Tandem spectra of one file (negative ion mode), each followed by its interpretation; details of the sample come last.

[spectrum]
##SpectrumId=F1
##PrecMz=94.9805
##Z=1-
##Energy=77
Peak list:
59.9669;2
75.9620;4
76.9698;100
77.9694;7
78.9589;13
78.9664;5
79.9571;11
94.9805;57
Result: Reads as inorganic or metal-containing ion. A better scan would help confirm this. (p = 0.78). Eluted at 18.1 min.

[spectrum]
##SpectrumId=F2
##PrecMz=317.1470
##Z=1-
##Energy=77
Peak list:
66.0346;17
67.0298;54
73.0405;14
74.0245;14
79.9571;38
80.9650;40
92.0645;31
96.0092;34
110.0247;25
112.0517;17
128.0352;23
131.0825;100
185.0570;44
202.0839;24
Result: Small ions: 131.0825 C5H11N2O2-, 128.0352 C5H6NO3-, 112.0517 C4H6N3O-, 110.0247 C5H4NO2-, 96.0092 C4H2NO2-, 74.0245 C2H4NO2-, 73.0405 C2H5N2O-, 67.0298 C3H3N2-, 66.0346 C4H4N-. Eluted at 18.1 min.

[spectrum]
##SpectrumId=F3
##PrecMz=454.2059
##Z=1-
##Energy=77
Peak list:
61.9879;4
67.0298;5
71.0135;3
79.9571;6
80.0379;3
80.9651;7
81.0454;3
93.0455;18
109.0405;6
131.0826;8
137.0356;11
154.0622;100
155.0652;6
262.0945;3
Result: Small ions: 154.0622 C6H8N3O2-, 131.0826 C5H11N2O2-, 109.0405 C5H5N2O-, 93.0455 C5H5N2-. Eluted at 18.2 min.

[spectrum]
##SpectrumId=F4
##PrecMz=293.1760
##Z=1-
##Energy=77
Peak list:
71.0136;15 C3H3O2-
79.9572;21
80.9649;19
111.0086;9 C5H3O3-
131.0822;19
150.0556;17
162.0556;16
177.0914;7 C11H13O2-
192.1154;9
205.1241;9 C13H17O2- (loss of C4H8O2)
220.1469;63 C14H20O2-•
221.1542;100 C14H21O2- (loss of C3H4O2)
222.1583;10
236.1051;35 C13H16O4-•
Result: Ion C17H25O4-, likely [M-H]- of C17H26O4; structure open. (p = 0.72). Eluted at 18.2 min.
Possible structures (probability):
0.14 CC(C)(C)C1=CC(O)(CCC(=O)O)C=C(C(C)(C)C)C1=O as [M-H]-
0.10 Arteether, CCOC1OC2OC3(C)CCC4C(C)CCC(C1C)C24OO3 as [M-H-H2O]-
0.76 not listed

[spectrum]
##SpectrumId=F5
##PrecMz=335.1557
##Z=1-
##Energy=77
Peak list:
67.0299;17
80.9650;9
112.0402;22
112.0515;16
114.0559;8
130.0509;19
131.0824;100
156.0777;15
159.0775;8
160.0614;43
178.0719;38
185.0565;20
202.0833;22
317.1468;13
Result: Small ions: 160.0614 C6H10NO4-, 159.0775 C6H11N2O3-, 156.0777 C6H10N3O2-, 131.0824 C5H11N2O2-, 130.0509 C5H8NO3-, 114.0559 C5H8NO2-, 112.0515 C4H6N3O-, 112.0402 C5H6NO2-, 67.0299 C3H3N2-. Eluted at 18.2 min.

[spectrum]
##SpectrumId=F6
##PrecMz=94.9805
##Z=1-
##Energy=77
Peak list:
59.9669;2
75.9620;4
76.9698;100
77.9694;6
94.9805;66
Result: Reads as inorganic or metal-containing ion. A better scan would help confirm this. (p = 0.78). Eluted at 18.2 min.

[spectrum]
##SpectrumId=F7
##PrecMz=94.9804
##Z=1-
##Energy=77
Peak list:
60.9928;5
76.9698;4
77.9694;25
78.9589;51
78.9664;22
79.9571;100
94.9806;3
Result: Reads as inorganic or metal-containing ion. (p = 0.80). Eluted at 18.2 min.

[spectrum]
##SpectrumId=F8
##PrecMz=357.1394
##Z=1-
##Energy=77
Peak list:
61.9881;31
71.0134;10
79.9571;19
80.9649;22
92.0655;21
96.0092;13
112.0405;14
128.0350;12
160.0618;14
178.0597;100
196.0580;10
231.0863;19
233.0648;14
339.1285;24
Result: Losses from the precursor: H2O to 339.1285. Small ions: 128.0350 C5H6NO3-, 112.0405 C5H6NO2-, 96.0092 C4H2NO2-, 71.0134 C3H3O2-. Eluted at 18.3 min.

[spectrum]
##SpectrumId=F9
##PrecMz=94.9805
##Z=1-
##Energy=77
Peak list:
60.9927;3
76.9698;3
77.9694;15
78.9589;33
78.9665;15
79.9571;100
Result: Reads as inorganic or metal-containing ion. (p = 0.80). Eluted at 18.3 min.

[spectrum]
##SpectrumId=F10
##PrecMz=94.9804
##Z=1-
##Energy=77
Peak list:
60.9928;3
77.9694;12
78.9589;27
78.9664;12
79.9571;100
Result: Reads as inorganic or metal-containing ion. (p = 0.80). Eluted at 18.4 min.

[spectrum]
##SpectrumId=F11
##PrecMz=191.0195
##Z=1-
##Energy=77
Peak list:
57.0341;6 C3H5O-
59.0133;3
72.9929;3
79.9573;23
80.9649;19
85.0293;39 C4H5O2-
87.0086;71 C3H3O3-
90.9713;15
92.0643;4
111.0086;100 C5H3O3- (loss of CH4O4)
112.0118;4
129.0193;6 C5H5O4- (loss of CH2O3)
144.9577;4
164.9394;15
Result: Likely Citric acid, O=C(O)CC(O)(CC(=O)O)C(=O)O or a close isomer (C6H8O7, [M-H]-). (p = 0.80). Eluted at 18.4 min.
Possible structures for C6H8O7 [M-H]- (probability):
0.45 Citric acid, O=C(O)CC(O)(CC(=O)O)C(=O)O
0.55 not listed

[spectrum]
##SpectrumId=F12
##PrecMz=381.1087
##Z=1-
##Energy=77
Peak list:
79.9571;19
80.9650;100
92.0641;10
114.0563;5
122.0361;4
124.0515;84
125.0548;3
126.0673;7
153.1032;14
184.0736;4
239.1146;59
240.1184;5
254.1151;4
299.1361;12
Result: Tentative formulas, best first: C12H21N4O8S- 0.53. If right, neutral C12H22N4O8S, [M-H]-. Under C12H21N4O8S-: peaks explained: 299.1361 C12H19N4O5-, 239.1146 C10H15N4O3-, 153.1032 C8H13N2O-, 126.0673 C5H8N3O-, 124.0515 C5H6N3O-, 122.0361 C5H4N3O-, 114.0563 C5H8NO2-, 80.9650 HO3S-. Eluted at 18.4 min.

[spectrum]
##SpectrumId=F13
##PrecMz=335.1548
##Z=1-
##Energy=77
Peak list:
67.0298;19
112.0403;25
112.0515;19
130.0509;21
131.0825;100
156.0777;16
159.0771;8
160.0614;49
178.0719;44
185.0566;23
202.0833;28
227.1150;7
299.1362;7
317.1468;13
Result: Small ions: 156.0777 C6H10N3O2-, 131.0825 C5H11N2O2-, 130.0509 C5H8NO3-, 112.0515 C4H6N3O-, 112.0403 C5H6NO2-, 67.0298 C3H3N2-. Eluted at 18.4 min.

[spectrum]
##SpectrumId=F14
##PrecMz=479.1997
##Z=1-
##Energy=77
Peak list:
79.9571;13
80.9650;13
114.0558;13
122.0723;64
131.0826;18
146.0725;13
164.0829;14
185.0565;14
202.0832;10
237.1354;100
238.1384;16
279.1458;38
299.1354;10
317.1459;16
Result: Tentative formulas, best first: C18H31N4O11- 0.55. If right, neutral C18H32N4O11, [M-H]-. Under C18H31N4O11-: fragments: 279.1458 C13H19N4O3-, 237.1354 C11H17N4O2-, 202.0832 C7H12N3O4-, 185.0565 C7H9N2O4-, 164.0829 C8H10N3O-, 146.0725 C8H8N3-, 131.0826 C5H11N2O2-, 122.0723 C6H8N3-, 114.0558 C5H8NO2-. Losses from the precursor: C6H10O5 to 317.1459, C6H12O6 to 299.1354. Eluted at 18.5 min.

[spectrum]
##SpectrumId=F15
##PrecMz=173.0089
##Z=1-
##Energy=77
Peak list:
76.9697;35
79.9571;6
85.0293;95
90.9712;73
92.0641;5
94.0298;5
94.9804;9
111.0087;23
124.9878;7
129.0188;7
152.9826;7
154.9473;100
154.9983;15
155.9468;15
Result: Ion C6H5O6-, likely [M-H]- of C6H6O6; structure open. Much of the strong signal is not assigned to this ion. Eluted at 18.5 min.

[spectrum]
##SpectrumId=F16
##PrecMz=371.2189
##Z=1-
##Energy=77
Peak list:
61.9880;7
79.9571;26
80.9650;30
81.0344;37 C5H5O-
83.0501;100 C5H7O-
92.0633;12 C7H8-•
96.9600;9
100.0769;30 C5H10NO-
112.0517;13
199.1814;24 C11H23N2O-
225.1604;22 C12H21N2O2-
243.1715;67 C12H23N2O3-
353.2075;16 C18H29N2O5- (loss of H2O)
371.2188;32 precursor
Result: [M-H]- of C18H32N2O6; a weak lead is O=C(O)CCCCC(=O)NCCCCCCNC(=O)CCCCC(=O)O or something close to it. (p = 0.52). Eluted at 18.5 min.
Possible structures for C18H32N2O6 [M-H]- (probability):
0.45 O=C(O)CCCCC(=O)NCCCCCCNC(=O)CCCCC(=O)O
0.55 not listed

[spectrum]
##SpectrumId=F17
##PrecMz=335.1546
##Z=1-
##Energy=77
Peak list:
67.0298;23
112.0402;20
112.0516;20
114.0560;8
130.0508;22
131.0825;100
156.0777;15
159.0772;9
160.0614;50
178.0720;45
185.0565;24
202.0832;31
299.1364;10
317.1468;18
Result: Small ions: 156.0777 C6H10N3O2-, 131.0825 C5H11N2O2-, 130.0508 C5H8NO3-, 114.0560 C5H8NO2-, 112.0516 C4H6N3O-, 112.0402 C5H6NO2-, 67.0298 C3H3N2-. Eluted at 18.5 min.

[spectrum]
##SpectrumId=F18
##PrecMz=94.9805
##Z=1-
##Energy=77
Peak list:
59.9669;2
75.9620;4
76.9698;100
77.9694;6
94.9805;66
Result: Reads as inorganic or metal-containing ion. A better scan would help confirm this. (p = 0.78). Eluted at 18.6 min.

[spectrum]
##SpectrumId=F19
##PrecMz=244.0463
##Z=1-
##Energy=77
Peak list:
70.0295;13 C3H4NO-
72.0451;27 C3H6NO-
79.9573;32
80.9649;25
88.0402;60 C3H6NO2-
96.0086;13 C4H2NO2-
98.0245;39 C4H4NO2-
111.0087;32 C5H3O3-
114.0921;10
128.0350;33 C5H6NO3-
176.9317;13
198.1611;32
226.1559;100
227.1597;9
Result: Ion C9H10NO7-, likely [M-H]- of C9H11NO7; structure open. (p = 0.86). Eluted at 18.6 min.

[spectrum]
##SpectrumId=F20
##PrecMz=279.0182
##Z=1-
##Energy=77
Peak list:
79.9571;50
80.9650;100 HO3S-
99.0450;15 C5H7O2-
110.0247;11
110.0611;9
111.0088;7 C5H3O3-
118.9422;5
127.0400;9 C6H7O3-
136.0402;14
136.9398;11
137.0608;26 C8H9O2-
153.0558;5 C8H9O3-
155.0348;11 C7H7O4-
197.0457;9 C9H9O5- (loss of H2O3S)
Result: Ion C9H11O8S-, likely [M-H]- of C9H12O8S; structure open. (p = 0.85). Eluted at 18.8 min.

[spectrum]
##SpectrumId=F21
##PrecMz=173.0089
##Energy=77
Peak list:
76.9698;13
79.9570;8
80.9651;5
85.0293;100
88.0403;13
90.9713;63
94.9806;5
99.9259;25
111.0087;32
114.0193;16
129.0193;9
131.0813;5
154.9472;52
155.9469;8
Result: Ion C6H5O6-, likely [M-H]- of C6H6O6; structure open. Much of the strong signal is not assigned to this ion. Eluted at 18.9 min.

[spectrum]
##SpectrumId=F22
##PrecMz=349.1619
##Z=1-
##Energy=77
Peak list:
79.9572;8
80.9649;9
82.0297;12 C4H4NO-
92.0659;9
100.0405;6 C4H6NO2-
126.0559;21 C6H8NO2-
143.0824;7 C6H11N2O2-
157.0982;9 C7H13N2O2-
171.1129;3
187.1090;29 C8H15N2O3-
201.1248;8 C9H17N2O3-
211.1089;17 C10H15N2O3-
229.1192;100 C10H17N2O4-
230.1221;7
Result: Best ion formula, uncertain: C14H25N2O8-. (p = 0.64). Eluted at 19.0 min.

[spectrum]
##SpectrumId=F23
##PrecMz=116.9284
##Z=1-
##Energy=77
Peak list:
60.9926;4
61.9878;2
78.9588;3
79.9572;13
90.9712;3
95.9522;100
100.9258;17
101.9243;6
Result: Reads as inorganic or metal-containing ion. (p = 0.80). Eluted at 19.1 min.

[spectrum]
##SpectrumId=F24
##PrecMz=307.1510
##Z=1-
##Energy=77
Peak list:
61.9879;3
79.9570;8
80.9650;12
96.9598;3
101.0242;4
112.0517;3
145.0981;100 C6H13N2O2-
146.1016;7
152.1972;2
156.9431;4
157.0979;5 C7H13N2O2-
176.0484;2
187.1088;9 C8H15N2O3-
238.3021;2
Result: Likely fructosyl-lysine, NC(CCCCNCC(=O)C(O)C(O)C(O)CO)C(=O)O (C12H24N2O7, [M-H]-). Class: Carboxylic acids and derivatives. (p = 0.80). Eluted at 19.2 min.
Possible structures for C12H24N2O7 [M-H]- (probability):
0.80 fructosyl-lysine, NC(CCCCNCC(=O)C(O)C(O)C(O)CO)C(=O)O
0.20 not listed

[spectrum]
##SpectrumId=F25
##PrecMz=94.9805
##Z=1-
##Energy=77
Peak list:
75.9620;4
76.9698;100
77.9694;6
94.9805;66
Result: Reads as inorganic or metal-containing ion. A better scan would help confirm this. (p = 0.78). Eluted at 19.3 min.

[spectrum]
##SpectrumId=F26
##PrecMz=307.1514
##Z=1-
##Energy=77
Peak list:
79.9571;5
80.9648;5
92.0636;5
101.0243;3
145.0981;100 C6H13N2O2-
146.1017;7
156.9431;2
157.0980;3
187.1085;6 C8H15N2O3-
Result: Likely fructosyl-lysine, NC(CCCCNCC(=O)C(O)C(O)C(O)CO)C(=O)O (C12H24N2O7, [M-H]-). (p = 0.82). Eluted at 19.3 min.
Possible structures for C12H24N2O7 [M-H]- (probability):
0.82 fructosyl-lysine, NC(CCCCNCC(=O)C(O)C(O)C(O)CO)C(=O)O
0.18 not listed

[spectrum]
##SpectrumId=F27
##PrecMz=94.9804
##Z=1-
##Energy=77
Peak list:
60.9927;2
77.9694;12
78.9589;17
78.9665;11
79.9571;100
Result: Reads as inorganic or metal-containing ion. (p = 0.80). Eluted at 19.4 min.

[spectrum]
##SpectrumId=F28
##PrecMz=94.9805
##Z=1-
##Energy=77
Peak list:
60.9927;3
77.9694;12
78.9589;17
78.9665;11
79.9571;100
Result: Reads as inorganic or metal-containing ion. (p = 0.80). Eluted at 19.4 min.

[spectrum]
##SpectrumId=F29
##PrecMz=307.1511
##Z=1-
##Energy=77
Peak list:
79.9570;3
80.9649;5
92.0628;2
92.0685;2
101.0242;4 C4H5O3-
145.0981;100 C6H13N2O2-
146.1018;7
157.0975;3
187.1091;4 C8H15N2O3-
Result: Likely fructosyl-lysine, NC(CCCCNCC(=O)C(O)C(O)C(O)CO)C(=O)O (C12H24N2O7, [M-H]-). Class: Carboxylic acids and derivatives. (p = 0.82). Eluted at 19.4 min.
Possible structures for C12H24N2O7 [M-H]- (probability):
0.82 fructosyl-lysine, NC(CCCCNCC(=O)C(O)C(O)C(O)CO)C(=O)O
0.18 not listed

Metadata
Source given for the study: Mus musculus
Mass spectrometer: Thermo Q Exactive Orbitrap
Preparation in this study: Stool homogenized in 50% acetonitrile, extracted with cold methanol containing labelled internal standards; 10 uL injected on HILIC (ZIC-pHILIC) LC-MS, Q Exactive Orbitrap, full scan with polarity switching, 85-1275 m/z; IDEOM processing.
This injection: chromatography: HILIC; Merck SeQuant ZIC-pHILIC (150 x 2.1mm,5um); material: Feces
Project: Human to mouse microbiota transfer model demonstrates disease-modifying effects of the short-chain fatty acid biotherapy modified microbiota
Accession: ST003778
